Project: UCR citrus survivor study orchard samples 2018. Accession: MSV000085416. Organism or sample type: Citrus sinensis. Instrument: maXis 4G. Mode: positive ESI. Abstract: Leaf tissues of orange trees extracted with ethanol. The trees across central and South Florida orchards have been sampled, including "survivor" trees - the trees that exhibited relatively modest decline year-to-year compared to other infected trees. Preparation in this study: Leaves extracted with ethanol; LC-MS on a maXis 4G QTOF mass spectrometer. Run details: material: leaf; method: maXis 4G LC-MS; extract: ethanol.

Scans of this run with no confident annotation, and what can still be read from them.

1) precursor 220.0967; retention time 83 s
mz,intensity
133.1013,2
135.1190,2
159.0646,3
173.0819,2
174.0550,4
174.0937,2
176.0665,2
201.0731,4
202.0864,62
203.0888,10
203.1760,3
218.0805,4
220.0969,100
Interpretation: Ion formula C12H14NO3+; adduct and structure open. This scan alone may not settle the call.
Peaks:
- 220.0969 precursor
- 202.0864 C12H12NO2+ loss of H2O
- 174.0550 C10H8NO2+ loss of C2H6O

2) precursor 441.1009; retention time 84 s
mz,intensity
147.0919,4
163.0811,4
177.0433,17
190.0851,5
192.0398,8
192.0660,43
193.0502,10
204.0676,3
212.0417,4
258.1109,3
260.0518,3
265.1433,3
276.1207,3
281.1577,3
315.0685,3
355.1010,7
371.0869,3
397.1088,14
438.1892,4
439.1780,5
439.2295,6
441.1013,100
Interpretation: Ion formula C17H22NaO12+; adduct and structure open. This scan alone may not settle the call.

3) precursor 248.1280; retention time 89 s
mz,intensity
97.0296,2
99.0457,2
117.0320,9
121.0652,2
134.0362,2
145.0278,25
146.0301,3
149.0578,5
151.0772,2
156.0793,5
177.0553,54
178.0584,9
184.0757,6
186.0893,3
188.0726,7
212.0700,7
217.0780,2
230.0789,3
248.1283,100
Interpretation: Likely formula C14H17NO3 ([M+H]+, ion C14H18NO3+). This scan alone may not settle the call.
Peaks:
- 248.1283 precursor
- 184.0757 C12H10NO+ loss of C2H8O2
- 177.0553 C10H9O3+ loss of C4H9N
- 145.0278 C9H5O2+
Candidates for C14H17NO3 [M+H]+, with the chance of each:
- 0.08 COc1cc(C=CC(=O)N2CCCC2)ccc1O
- 0.03 COc1ccc(C=CC(=O)N2CCCC2)cc1O
- 0.89 other

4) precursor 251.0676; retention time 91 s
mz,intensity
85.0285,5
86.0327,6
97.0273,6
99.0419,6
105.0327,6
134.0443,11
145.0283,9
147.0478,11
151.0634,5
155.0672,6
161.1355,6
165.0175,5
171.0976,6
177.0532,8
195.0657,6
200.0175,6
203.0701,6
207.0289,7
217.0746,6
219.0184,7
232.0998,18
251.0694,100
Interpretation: By mass alone: 85.0285 C4H5O2+. Formula: undetermined. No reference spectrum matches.

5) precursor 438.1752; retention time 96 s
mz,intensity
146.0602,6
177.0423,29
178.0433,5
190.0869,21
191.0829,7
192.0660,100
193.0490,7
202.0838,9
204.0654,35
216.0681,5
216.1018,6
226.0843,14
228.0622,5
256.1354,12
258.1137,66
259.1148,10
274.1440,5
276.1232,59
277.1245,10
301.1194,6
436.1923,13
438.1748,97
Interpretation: Likely formula C21H27NO9 ([M+H]+, ion C21H28NO9+).
Peaks:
- 438.1748 precursor
- 276.1232 C15H18NO4+
- 274.1440 C16H20NO3+
- 226.0843 C11H14O5+•
- 216.1018 C13H14NO2+
- 204.0654 C11H10NO3+
- 193.0490 C10H9O4+
- 192.0660 C10H10NO3+
- 190.0869 C11H12NO2+
- 177.0423 C9H7NO3+•
- 146.0602 C9H8NO+

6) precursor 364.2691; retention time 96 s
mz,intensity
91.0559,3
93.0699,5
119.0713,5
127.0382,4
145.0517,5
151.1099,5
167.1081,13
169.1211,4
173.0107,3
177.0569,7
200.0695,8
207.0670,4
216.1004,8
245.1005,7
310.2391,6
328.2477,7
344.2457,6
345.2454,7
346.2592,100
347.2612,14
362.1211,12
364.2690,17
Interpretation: Likely formula C18H37NO6 ([M+H]+, ion C18H38NO6+). This scan alone may not settle the call.
Peaks:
- 364.2690 precursor
- 346.2592 C18H36NO5+ loss of H2O
- 328.2477 C18H34NO4+ loss of 2 H2O
- 169.1211 C10H17O2+
- 93.0699 C7H9+

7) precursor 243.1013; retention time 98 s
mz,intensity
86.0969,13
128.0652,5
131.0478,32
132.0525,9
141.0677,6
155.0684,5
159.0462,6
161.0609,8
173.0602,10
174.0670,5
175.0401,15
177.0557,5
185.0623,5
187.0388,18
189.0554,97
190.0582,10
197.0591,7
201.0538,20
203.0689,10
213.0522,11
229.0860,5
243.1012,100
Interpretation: Mass differences fit C3H6 to 201.0538, C4H8 to 187.0388. Formula: undetermined. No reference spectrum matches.

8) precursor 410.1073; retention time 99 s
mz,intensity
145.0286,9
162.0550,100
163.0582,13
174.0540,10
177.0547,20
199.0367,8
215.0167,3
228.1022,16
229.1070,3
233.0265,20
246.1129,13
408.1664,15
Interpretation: Likely formula C18H19NO10 ([M+H]+, ion C18H20NO10+).
Peaks:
- 246.1129 C14H16NO3+
- 228.1022 C14H14NO2+
- 177.0547 C10H9O3+
- 174.0540 C10H8NO2+
- 162.0550 C9H8NO2+
- 145.0286 C9H5O2+

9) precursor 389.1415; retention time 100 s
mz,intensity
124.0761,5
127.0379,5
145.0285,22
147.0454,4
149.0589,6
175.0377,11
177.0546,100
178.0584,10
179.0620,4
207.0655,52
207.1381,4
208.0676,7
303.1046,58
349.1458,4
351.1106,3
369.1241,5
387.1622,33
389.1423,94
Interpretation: Ion formula probably C15H26NaO10+.
Peaks:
- 389.1423 precursor
- 303.1046 C11H20NaO8+ loss of C4H6O2
- 207.0655 C11H11O4+
- 177.0546 C10H9O3+
- 149.0589 C9H9O2+
- 145.0285 C9H5O2+
- 127.0379 C6H7O3+

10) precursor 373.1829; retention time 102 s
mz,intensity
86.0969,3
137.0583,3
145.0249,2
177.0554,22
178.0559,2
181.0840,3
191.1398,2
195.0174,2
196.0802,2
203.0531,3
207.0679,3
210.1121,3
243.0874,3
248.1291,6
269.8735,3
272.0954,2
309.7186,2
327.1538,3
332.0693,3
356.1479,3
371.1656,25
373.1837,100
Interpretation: Formula: undetermined. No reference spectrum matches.

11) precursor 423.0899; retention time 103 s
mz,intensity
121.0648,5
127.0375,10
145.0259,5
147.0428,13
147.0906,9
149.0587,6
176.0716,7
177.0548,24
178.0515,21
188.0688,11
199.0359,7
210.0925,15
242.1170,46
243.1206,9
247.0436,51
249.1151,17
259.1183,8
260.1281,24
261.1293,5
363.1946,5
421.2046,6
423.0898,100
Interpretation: Ion formula C17H20NaO11+; adduct and structure open. This scan alone may not settle the call.

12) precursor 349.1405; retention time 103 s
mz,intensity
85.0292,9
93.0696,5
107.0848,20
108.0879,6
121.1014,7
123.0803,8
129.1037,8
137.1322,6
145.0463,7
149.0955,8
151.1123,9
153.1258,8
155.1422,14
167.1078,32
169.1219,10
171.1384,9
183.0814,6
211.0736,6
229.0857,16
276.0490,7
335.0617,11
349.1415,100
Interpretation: By mass alone: 169.1219 C10H17O2+, 149.0955 C10H13O+, 137.1322 C10H17+, 123.0803 C8H11O+, 121.1014 C9H13+, 93.0696 C7H9+. Formula: undetermined. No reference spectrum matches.

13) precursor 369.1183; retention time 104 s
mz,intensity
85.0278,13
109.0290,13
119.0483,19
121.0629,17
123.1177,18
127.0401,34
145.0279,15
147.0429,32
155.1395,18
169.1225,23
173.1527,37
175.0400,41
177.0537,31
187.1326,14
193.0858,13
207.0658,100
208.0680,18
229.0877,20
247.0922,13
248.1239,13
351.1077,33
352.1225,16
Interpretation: Likely formula C17H20O9 ([M+H]+, ion C17H21O9+).
Peaks:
- 351.1077 C17H19O8+ loss of H2O
- 207.0658 C11H11O4+
- 193.0858 C11H13O3+
- 177.0537 C10H9O3+
- 169.1225 C10H17O2+
- 147.0429 C9H7O2+
- 145.0279 C9H5O2+
- 119.0483 C8H7O+
- 109.0290 C6H5O2+
- 85.0278 C4H5O2+

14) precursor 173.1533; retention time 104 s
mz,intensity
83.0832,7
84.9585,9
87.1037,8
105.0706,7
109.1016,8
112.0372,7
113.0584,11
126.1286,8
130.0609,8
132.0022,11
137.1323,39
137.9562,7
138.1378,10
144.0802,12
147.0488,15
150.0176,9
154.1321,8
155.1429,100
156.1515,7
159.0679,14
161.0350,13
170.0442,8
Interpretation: Likely formula C10H20O2 ([M+H]+, ion C10H21O2+).
Peaks:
- 155.1429 C10H19O+ loss of H2O
- 137.1323 C10H17+ loss of 2 H2O
- 109.1016 C8H13+ loss of C2H8O2
Candidates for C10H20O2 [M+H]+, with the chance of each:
- 0.13 Terpin, CC1(O)CCC(C(C)(C)O)CC1
- 0.03 2,5,5-triethyloxolan-3-ol, CCC1OC(CC)(CC)CC1O
- 0.84 other

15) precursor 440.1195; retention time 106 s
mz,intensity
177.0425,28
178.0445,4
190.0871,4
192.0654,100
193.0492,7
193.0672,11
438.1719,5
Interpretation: Likely formula C19H21NO11 ([M+H]+, ion C19H22NO11+).
Peaks:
- 193.0492 C10H9O4+
- 192.0654 C10H10NO3+
- 177.0425 C9H7NO3+•

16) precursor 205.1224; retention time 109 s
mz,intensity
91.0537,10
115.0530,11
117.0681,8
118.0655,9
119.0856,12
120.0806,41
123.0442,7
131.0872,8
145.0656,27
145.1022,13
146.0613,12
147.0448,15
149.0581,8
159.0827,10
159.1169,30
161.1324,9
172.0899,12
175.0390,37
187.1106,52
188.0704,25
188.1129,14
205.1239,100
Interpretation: Mass differences fit H2O to 187.1106, CO2 to 161.1324, CH2O2 to 159.1169, C2H4O2 to 145.1022. By mass alone: 161.1324 C12H17+, 159.1169 C12H15+, 123.0442 C7H7O2+, 119.0856 C9H11+, 91.0537 C7H7+. Formula: undetermined. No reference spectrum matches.

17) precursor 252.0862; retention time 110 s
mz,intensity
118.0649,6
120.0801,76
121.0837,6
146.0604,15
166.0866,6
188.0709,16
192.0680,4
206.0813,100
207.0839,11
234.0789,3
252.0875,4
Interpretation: [M+H]+ of C12H13NO5, probably n-carboxyacetyl-d-phenylalanine, O=C(O)CC(=O)NC(Cc1ccccc1)C(=O)O. Class: Carboxylic acids and derivatives.
Peaks:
- 252.0875 precursor
- 206.0813 C11H12NO3+ loss of CH2O2
- 188.0709 C11H10NO2+ loss of CH2O2 + H2O
- 166.0866 C9H12NO2+ loss of C3H2O3
- 146.0604 C9H8NO+
- 120.0801 C8H10N+ phenylalanine immonium
- 118.0649 C8H8N+
Candidates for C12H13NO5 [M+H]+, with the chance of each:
- 0.75 n-carboxyacetyl-d-phenylalanine, O=C(O)CC(=O)NC(Cc1ccccc1)C(=O)O
- 0.25 other

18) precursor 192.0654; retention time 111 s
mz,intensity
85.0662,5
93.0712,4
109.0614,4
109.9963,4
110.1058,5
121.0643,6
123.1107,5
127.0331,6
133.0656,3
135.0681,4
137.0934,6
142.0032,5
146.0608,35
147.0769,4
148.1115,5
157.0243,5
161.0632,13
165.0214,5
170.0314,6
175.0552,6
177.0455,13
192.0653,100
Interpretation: Ion formula probably C10H10NO3+.

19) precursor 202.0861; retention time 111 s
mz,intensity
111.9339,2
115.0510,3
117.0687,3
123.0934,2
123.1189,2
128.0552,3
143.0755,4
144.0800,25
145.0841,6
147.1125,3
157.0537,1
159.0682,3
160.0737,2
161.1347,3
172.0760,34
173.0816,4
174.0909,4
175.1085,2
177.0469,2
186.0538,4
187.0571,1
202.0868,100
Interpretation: Ion formula probably C12H12NO2+. This scan alone may not settle the call.
Peaks:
- 202.0868 precursor
- 186.0538 C11H8NO2+ loss of CH4
- 174.0909 C11H12NO+ loss of CO
- 172.0760 C11H10NO+ loss of CH2O
- 144.0800 C10H10N+ loss of C2H2O2

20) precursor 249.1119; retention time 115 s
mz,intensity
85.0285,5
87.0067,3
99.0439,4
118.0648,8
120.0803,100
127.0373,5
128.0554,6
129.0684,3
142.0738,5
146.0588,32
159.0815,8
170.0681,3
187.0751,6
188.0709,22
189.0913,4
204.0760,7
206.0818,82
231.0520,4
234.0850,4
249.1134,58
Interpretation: By mass alone: 120.0803 C8H10N+, 118.0648 C8H8N+, 85.0285 C4H5O2+. Formula: undetermined. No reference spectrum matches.

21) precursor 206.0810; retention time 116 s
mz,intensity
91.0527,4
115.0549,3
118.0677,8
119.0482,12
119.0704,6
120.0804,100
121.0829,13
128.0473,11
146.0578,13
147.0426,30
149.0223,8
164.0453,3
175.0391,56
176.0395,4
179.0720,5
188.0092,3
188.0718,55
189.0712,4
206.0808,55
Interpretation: Ion formula C11H12NO3+; adduct and structure open. This scan alone may not settle the call.
Peaks:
- 206.0808 precursor
- 175.0391 C10H7O3+ loss of CH5N
- 149.0223 C8H5O3+ loss of C3H7N
- 120.0804 C8H10N+ loss of C3H2O3
- 119.0482 C8H7O+ loss of C3H5NO2

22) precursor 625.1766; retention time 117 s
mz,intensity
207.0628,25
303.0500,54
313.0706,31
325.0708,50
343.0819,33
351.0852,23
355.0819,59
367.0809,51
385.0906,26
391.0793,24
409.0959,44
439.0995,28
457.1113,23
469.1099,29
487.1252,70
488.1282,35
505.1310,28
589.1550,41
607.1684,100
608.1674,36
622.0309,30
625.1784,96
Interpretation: Ion formula C28H33O16+; adduct and structure open.
